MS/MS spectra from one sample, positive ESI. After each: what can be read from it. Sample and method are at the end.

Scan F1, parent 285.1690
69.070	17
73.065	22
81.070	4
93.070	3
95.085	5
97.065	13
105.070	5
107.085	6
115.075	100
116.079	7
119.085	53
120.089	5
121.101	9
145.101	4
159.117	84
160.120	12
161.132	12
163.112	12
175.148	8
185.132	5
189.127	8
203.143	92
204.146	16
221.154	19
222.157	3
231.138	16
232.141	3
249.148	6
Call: Ion C15H25O5+, likely [M+H]+ of C15H24O5; structure open. It comes off at 2.5 min.
Peak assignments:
  m/z 69.070 C5H9+
  m/z 73.065 C4H9O+
  m/z 95.085 C7H11+ (C8H14O5 lost)
  m/z 97.065 C6H9O+ (C9H16O4 lost)
  m/z 105.070 C8H9+ (C7H16O5 lost)
  m/z 107.085 C8H11+ (C7H14O5 lost)
  m/z 115.075 C6H11O2+ (C9H14O3 lost)
  m/z 119.085 C9H11+ (C6H14O5 lost)
  m/z 159.117 C12H15+ (C3H10O5 lost)
  m/z 161.132 C12H17+ (C3H8O5 lost)
  m/z 163.112 C11H15O+ (C4H10O4 lost)
  m/z 175.148 C13H19+ (C2H6O5 lost)
  m/z 185.132 C14H17+ (CH8O5 lost)
  m/z 189.127 C13H17O+ (C2H8O4 lost)
  m/z 203.143 C14H19O+ (CH6O4 lost)
  m/z 221.154 C14H21O2+ (CH2O2 + H2O lost)
  m/z 231.138 C15H19O2+ (3 H2O lost)
  m/z 249.148 C15H21O3+ (2 H2O lost)

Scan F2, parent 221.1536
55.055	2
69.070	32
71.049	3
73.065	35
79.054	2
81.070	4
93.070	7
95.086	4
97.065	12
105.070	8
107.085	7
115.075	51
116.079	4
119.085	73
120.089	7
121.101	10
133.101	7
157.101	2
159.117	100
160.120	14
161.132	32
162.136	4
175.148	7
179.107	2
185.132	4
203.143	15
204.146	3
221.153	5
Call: Ion C14H21O2+, likely [M+H]+ of C14H20O2; structure open. It comes off at 2.5 min.
Peak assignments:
  m/z 69.070 C5H9+ (C9H12O2 lost)
  m/z 73.065 C4H9O+ (C10H12O lost)
  m/z 81.070 C6H9+ (C8H12O2 lost)
  m/z 93.070 C7H9+ (C7H12O2 lost)
  m/z 95.086 C7H11+ (C7H10O2 lost)
  m/z 97.065 C6H9O+ (C8H12O lost)
  m/z 105.070 C8H9+ (C6H12O2 lost)
  m/z 107.085 C8H11+ (C6H10O2 lost)
  m/z 115.075 C6H11O2+ (C8H10 lost)
  m/z 119.085 C9H11+ (C5H10O2 lost)
  m/z 159.117 C12H15+ (C2H6O2 lost)
  m/z 161.132 C12H17+ (C2H4O2 lost)
  m/z 175.148 C13H19+ (CH2O2 lost)
  m/z 185.132 C14H17+ (2 H2O lost)
  m/z 203.143 C14H19O+ (H2O lost)
  m/z 221.153 precursor

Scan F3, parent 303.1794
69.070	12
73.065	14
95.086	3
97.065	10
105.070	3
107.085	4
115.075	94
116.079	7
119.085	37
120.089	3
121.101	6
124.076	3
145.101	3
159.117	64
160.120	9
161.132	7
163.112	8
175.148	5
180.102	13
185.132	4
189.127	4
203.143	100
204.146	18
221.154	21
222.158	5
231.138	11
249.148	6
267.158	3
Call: Ion C15H27O6+, likely [M+H]+ of C15H26O6; structure open. It comes off at 2.5 min.
Peak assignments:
  m/z 69.070 C5H9+
  m/z 73.065 C4H9O+
  m/z 97.065 C6H9O+
  m/z 115.075 C6H11O2+ (C9H16O4 lost)
  m/z 119.085 C9H11+ (C6H16O6 lost)
  m/z 159.117 C12H15+ (C3H12O6 lost)
  m/z 161.132 C12H17+ (C3H10O6 lost)
  m/z 163.112 C11H15O+ (C4H12O5 lost)
  m/z 175.148 C13H19+ (C2H8O6 lost)
  m/z 189.127 C13H17O+ (C2H10O5 lost)
  m/z 203.143 C14H19O+ (CH8O5 lost)
  m/z 221.154 C14H21O2+ (CH6O4 lost)
  m/z 231.138 C15H19O2+ (H8O4 lost)
  m/z 249.148 C15H21O3+ (3 H2O lost)

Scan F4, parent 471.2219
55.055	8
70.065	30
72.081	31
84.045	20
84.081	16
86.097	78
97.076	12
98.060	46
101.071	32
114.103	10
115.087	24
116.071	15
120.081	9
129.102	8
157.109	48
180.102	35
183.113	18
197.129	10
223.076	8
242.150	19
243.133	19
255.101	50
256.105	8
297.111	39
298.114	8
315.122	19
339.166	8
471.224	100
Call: Small ions: 120.081 C8H10N+, 116.071 C5H10NO2+, 115.087 C5H11N2O+, 101.071 C4H9N2O+, 97.076 C5H9N2+, 86.097 C5H12N+, 84.081 C5H10N+, 84.045 C4H6NO+, 72.081 C4H10N+, 70.065 C4H8N+, 55.055 C4H7+. It comes off at 2.5 min.

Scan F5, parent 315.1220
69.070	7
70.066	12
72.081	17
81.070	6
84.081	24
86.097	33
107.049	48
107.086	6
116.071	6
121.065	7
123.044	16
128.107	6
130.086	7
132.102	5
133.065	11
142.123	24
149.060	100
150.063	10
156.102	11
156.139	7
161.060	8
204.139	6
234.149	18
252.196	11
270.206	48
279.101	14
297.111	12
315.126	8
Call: Precursor loses H2O to 297.111, 2 H2O to 279.101. Small ions: 116.071 C5H10NO2+, 107.086 C8H11+, 86.097 C5H12N+, 84.081 C5H10N+, 81.070 C6H9+, 72.081 C4H10N+, 70.066 C4H8N+, 69.070 C5H9+. It comes off at 2.5 min.

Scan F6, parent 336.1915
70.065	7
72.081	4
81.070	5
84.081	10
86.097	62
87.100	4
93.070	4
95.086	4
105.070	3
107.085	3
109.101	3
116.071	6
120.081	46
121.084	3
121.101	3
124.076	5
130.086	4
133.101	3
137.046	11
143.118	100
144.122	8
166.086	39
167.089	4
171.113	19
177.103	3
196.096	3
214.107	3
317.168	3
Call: Tentatively Gly-Leu-Phe, CC(C)CC(NC(=O)CN)C(=O)NC(Cc1ccccc1)C(=O)O or a related isomer (C17H25N3O4, [M+H]+). It comes off at 2.5 min.
Ranked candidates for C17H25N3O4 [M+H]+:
  Gly-Leu-Phe, CC(C)CC(NC(=O)CN)C(=O)NC(Cc1ccccc1)C(=O)O 0.12
  Gly-Ile-Phe, CCC(C)C(NC(=O)CN)C(=O)NC(Cc1ccccc1)C(=O)O 0.04
  something else 0.84
Peak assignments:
  m/z 70.065 C4H8N+
  m/z 81.070 C6H9+
  m/z 84.081 C5H10N+
  m/z 86.097 C5H12N+
  m/z 93.070 C7H9+
  m/z 95.086 C7H11+
  m/z 116.071 C5H10NO2+
  m/z 120.081 C8H10N+
  m/z 124.076 C7H10NO+
  m/z 143.118 C7H15N2O+ (C10H11NO3 lost)
  m/z 166.086 C9H12NO2+ (C8H14N2O2 lost)
  m/z 171.113 C8H15N2O2+ (C9H11NO2 lost)

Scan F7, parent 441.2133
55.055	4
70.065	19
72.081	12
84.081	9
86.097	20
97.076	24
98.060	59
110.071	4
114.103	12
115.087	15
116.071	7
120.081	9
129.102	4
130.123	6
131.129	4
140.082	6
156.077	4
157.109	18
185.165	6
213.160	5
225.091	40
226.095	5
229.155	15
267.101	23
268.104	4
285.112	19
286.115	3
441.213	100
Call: Ion C23H29N4O5+, likely [M+H]+ of C23H28N4O5; structure open. It comes off at 2.6 min.
Ranked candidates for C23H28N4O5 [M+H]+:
  N=C(N)NCCCCNC(=O)C1c2cc(CCC(=O)O)ccc2OC1c1ccc(O)cc1 (in silico) 0.13
  N=C(N)NCCCCNC(=O)C1C(c2ccc(O)cc2)C(C(=O)O)C1c1ccc(O)cc1 (in silico) 0.03
  something else 0.84
Peak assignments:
  m/z 55.055 C4H7+
  m/z 70.065 C4H8N+
  m/z 72.081 C4H10N+
  m/z 84.081 C5H10N+
  m/z 86.097 C5H12N+
  m/z 97.076 C5H9N2+
  m/z 98.060 C5H8NO+
  m/z 110.071 C5H8N3+
  m/z 114.103 C5H12N3+
  m/z 115.087 C5H11N2O+
  m/z 116.071 C5H10NO2+
  m/z 120.081 C8H10N+
  m/z 129.102 C6H13N2O+
  m/z 130.123 C7H16NO+
  m/z 131.129 C5H15N4+
  m/z 140.082 C6H10N3O+
  m/z 156.077 C6H10N3O2+
  m/z 157.109 C6H13N4O+
  m/z 185.165 C10H21N2O+
  m/z 213.160 C11H21N2O2+
  m/z 225.091 C15H13O2+
  m/z 229.155 C11H21N2O3+
  m/z 267.101 C17H15O3+ (C6H14N4O2 lost)
  m/z 285.112 C17H17O4+ (C6H12N4O lost)
  m/z 441.213 precursor

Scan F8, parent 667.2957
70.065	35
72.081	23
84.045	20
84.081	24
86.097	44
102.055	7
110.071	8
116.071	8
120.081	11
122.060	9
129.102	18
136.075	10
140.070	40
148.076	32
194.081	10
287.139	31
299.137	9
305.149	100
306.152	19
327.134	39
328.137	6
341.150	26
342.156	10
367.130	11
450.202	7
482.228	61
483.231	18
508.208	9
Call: Ion formula probably C34H43N4O10+. It comes off at 2.6 min.
Peak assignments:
  m/z 70.065 C4H8N+
  m/z 72.081 C4H10N+
  m/z 84.045 C4H6NO+
  m/z 84.081 C5H10N+
  m/z 86.097 C5H12N+
  m/z 102.055 C4H8NO2+
  m/z 110.071 C5H8N3+
  m/z 116.071 C5H10NO2+
  m/z 120.081 C8H10N+
  m/z 122.060 C7H8NO+
  m/z 129.102 C6H13N2O+
  m/z 136.075 C8H10NO+
  m/z 140.070 C7H10NO2+
  m/z 148.076 C9H10NO+
  m/z 194.081 C10H12NO3+
  m/z 287.139 C16H19N2O3+
  m/z 299.137 C17H19N2O3+
  m/z 305.149 C16H21N2O4+
  m/z 327.134 C18H19N2O4+
  m/z 341.150 C19H21N2O4+
  m/z 342.156 C16H24NO7+
  m/z 367.130 C20H19N2O5+
  m/z 450.202 C25H28N3O5+
  m/z 482.228 C26H32N3O6+ (C8H11NO4 lost)
  m/z 508.208 C27H30N3O7+ (C7H13NO3 lost)

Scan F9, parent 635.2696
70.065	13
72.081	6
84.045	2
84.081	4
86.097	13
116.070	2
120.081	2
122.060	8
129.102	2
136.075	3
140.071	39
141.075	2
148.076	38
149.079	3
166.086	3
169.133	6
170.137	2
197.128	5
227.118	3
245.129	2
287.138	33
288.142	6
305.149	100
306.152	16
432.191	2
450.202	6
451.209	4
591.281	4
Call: Ion C33H39N4O9+, likely [M+H]+ of C33H38N4O9; structure open. A better scan would help confirm this. It comes off at 2.6 min.
Peak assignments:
  m/z 70.065 C4H8N+
  m/z 72.081 C4H10N+
  m/z 84.081 C5H10N+
  m/z 86.097 C5H12N+
  m/z 122.060 C7H8NO+
  m/z 140.071 C7H10NO2+
  m/z 148.076 C9H10NO+
  m/z 169.133 C9H17N2O+
  m/z 197.128 C10H17N2O2+
  m/z 287.138 C16H19N2O3+
  m/z 305.149 C16H21N2O4+
  m/z 450.202 C25H28N3O5+ (C8H11NO4 lost)

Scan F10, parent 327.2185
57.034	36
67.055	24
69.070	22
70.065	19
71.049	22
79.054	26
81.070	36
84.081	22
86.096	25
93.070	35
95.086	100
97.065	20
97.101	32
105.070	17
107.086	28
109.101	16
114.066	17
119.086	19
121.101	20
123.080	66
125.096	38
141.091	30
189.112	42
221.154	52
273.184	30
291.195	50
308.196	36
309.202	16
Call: Small ions: 119.086 C9H11+, 109.101 C8H13+, 107.086 C8H11+, 105.070 C8H9+, 97.101 C7H13+, 95.086 C7H11+, 93.070 C7H9+, 86.096 C5H12N+, 84.081 C5H10N+, 81.070 C6H9+, 79.054 C6H7+, 70.065 C4H8N+, 69.070 C5H9+, 67.055 C5H7+, 57.034 C3H5O+. It comes off at 2.6 min.

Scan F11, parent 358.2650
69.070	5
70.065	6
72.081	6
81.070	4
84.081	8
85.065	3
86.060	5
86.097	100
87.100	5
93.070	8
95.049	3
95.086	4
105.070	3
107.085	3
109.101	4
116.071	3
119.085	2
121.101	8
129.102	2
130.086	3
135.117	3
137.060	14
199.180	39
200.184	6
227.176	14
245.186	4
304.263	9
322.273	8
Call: Small ions: 93.070 C7H9+, 86.097 C5H12N+, 84.081 C5H10N+, 72.081 C4H10N+, 70.065 C4H8N+, 69.070 C5H9+. It comes off at 2.6 min.

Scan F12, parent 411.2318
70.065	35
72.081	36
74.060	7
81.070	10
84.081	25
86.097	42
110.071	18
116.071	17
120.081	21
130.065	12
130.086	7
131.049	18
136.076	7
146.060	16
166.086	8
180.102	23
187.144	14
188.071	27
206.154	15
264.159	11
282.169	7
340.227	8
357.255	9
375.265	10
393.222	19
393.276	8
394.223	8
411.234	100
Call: Precursor loses H2O to 393.222. Small ions: 130.065 C9H8N+, 120.081 C8H10N+, 116.071 C5H10NO2+, 86.097 C5H12N+, 84.081 C5H10N+, 81.070 C6H9+, 74.060 C3H8NO+, 72.081 C4H10N+, 70.065 C4H8N+. Candidate ion formulas, none certain: C17H35N2O9+ 0.31; C21H35N2O4S+ 0.11. It comes off at 2.6 min.

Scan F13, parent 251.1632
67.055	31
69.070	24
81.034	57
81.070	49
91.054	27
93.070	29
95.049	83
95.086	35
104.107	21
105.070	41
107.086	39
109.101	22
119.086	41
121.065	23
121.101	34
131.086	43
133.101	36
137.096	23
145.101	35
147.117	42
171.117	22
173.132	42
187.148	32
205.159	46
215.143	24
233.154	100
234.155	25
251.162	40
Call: Precursor loses H2O to 233.154, 2 H2O to 215.143, CH2O2 to 205.159, CH2O2 + H2O to 187.148. Small ions: 173.132 C13H17+, 145.101 C11H13+, 131.086 C10H11+, 119.086 C9H11+, 109.101 C8H13+, 107.086 C8H11+, 105.070 C8H9+, 104.107 C5H14NO+, 95.086 C7H11+, 93.070 C7H9+, 91.054 C7H7+, 81.070 C6H9+, 69.070 C5H9+, 67.055 C5H7+. It comes off at 2.6 min.

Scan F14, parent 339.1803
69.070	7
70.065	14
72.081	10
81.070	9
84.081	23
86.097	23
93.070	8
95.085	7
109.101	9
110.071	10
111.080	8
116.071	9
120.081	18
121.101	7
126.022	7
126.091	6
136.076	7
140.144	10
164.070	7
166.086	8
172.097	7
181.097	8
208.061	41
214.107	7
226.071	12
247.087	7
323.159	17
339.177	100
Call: Small ions: 140.144 C9H18N+, 120.081 C8H10N+, 116.071 C5H10NO2+, 109.101 C8H13+, 95.085 C7H11+, 93.070 C7H9+, 86.097 C5H12N+, 84.081 C5H10N+, 81.070 C6H9+, 72.081 C4H10N+, 70.065 C4H8N+, 69.070 C5H9+. It comes off at 2.6 min.

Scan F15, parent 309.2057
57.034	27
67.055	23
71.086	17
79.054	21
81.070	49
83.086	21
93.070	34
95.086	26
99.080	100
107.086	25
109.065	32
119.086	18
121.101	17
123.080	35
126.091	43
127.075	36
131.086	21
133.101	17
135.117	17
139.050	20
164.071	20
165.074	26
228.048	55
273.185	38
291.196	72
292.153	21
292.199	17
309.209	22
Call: Precursor loses H2O to 291.196, 2 H2O to 273.185. Small ions: 135.117 C10H15+, 131.086 C10H11+, 119.086 C9H11+, 107.086 C8H11+, 95.086 C7H11+, 93.070 C7H9+, 83.086 C6H11+, 81.070 C6H9+, 79.054 C6H7+, 71.086 C5H11+, 67.055 C5H7+, 57.034 C3H5O+. It comes off at 2.6 min.

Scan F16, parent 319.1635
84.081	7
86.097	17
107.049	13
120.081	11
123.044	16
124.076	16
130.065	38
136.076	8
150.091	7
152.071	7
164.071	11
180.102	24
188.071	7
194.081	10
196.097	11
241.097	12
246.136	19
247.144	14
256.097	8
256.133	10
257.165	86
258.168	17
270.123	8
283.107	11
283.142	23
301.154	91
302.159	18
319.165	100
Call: Ion C17H23N2O4+, likely [M+H]+ of C17H22N2O4; structure open. It comes off at 2.6 min.
Peak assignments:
  m/z 84.081 C5H10N+
  m/z 86.097 C5H12N+
  m/z 107.049 C7H7O+
  m/z 120.081 C8H10N+ (C9H13NO4 lost)
  m/z 123.044 C7H7O2+ (C10H16N2O2 lost)
  m/z 124.076 C7H10NO+ (C10H13NO3 lost)
  m/z 130.065 C9H8N+ (C8H15NO4 lost)
  m/z 136.076 C8H10NO+ (C9H13NO3 lost)
  m/z 150.091 C9H12NO+ (C8H11NO3 lost)
  m/z 152.071 C8H10NO2+ (C9H13NO2 lost)
  m/z 164.071 C9H10NO2+ (C8H13NO2 lost)
  m/z 180.102 C10H14NO2+ (C7H9NO2 lost)
  m/z 188.071 C11H10NO2+ (C6H13NO2 lost)
  m/z 194.081 C10H12NO3+ (C7H11NO lost)
  m/z 196.097 C10H14NO3+ (C7H9NO lost)
  m/z 241.097 C14H13N2O2+ (C3H10O2 lost)
  m/z 246.136 C14H18N2O2+•
  m/z 247.144 C14H19N2O2+ (C3H4O2 lost)
  m/z 256.097 C15H14NO3+ (C2H9NO lost)
  m/z 256.133 C16H18NO2+ (CH5NO2 lost)
  m/z 257.165 C16H21N2O+ (CH2O3 lost)
  m/z 283.142 C17H19N2O2+ (2 H2O lost)
  m/z 301.154 C17H21N2O3+ (H2O lost)
  m/z 319.165 precursor

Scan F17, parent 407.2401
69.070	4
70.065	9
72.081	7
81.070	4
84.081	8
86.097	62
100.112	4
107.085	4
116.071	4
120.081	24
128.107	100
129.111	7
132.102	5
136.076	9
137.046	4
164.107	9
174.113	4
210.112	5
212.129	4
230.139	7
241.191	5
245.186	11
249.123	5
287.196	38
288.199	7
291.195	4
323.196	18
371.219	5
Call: Precursor loses C6H10O5 to 245.186. Small ions: 120.081 C8H10N+, 86.097 C5H12N+, 84.081 C5H10N+, 72.081 C4H10N+, 70.065 C4H8N+. It comes off at 2.6 min.

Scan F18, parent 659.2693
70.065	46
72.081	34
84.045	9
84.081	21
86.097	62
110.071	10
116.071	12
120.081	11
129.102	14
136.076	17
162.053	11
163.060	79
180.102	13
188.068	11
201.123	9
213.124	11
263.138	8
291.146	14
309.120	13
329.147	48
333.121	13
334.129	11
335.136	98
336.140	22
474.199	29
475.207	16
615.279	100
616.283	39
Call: Precursor loses CO2 to 615.279. Small ions: 120.081 C8H10N+, 116.071 C5H10NO2+, 86.097 C5H12N+, 84.081 C5H10N+, 84.045 C4H6NO+, 72.081 C4H10N+, 70.065 C4H8N+. It comes off at 2.6 min.

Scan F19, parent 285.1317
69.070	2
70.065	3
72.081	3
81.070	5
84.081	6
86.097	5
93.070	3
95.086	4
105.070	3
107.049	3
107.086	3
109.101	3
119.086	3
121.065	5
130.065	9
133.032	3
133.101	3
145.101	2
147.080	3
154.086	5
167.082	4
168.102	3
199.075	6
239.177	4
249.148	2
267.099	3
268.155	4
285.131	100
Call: Precursor loses C6H8O6 to 109.101, C6H12O6 to 105.070. Small ions: 145.101 C11H13+, 130.065 C9H8N+, 119.086 C9H11+, 109.101 C8H13+, 107.086 C8H11+, 105.070 C8H9+, 95.086 C7H11+, 93.070 C7H9+, 86.097 C5H12N+, 84.081 C5H10N+, 81.070 C6H9+, 72.081 C4H10N+, 70.065 C4H8N+, 69.070 C5H9+. It comes off at 2.6 min.

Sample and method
Organism: Mus musculus
Acquired on: Q Exactive
Study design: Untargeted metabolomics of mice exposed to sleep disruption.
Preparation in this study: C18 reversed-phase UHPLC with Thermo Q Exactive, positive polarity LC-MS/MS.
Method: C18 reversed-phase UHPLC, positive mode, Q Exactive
Treatment: sleep disruption (group not specified)
Strain: C57BL/6N
Title: ONR MouseStudy
